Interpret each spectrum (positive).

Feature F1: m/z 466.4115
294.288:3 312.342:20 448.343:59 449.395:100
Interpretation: Ion formula C25H56NO6+; adduct and structure open. A better scan would help confirm this. Some main peaks are unassigned, so the spectrum may be mixed. tR 10.2 min.

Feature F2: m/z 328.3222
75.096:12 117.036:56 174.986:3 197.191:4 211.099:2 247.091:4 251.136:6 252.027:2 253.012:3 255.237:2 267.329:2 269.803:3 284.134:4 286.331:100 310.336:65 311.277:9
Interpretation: Ion formula C20H42NO2+; adduct and structure open. Some main peaks are unassigned, so the spectrum may be mixed. tR 10.1 min.

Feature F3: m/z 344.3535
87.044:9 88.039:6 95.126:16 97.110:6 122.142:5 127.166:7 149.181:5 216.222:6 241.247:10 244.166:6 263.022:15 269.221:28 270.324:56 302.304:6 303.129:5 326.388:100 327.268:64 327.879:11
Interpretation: Tentative composition C21H46NO2+. Some main peaks are unassigned, so the spectrum may be mixed. tR 10.1 min.

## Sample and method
Organism or sample type: Homo sapiens
Instrument: LTQ Orbitrap Velos
Time: 48 h
Material: cells
Treatment: viral protein NSP11 plasmid
Strain: HEK293T
Study: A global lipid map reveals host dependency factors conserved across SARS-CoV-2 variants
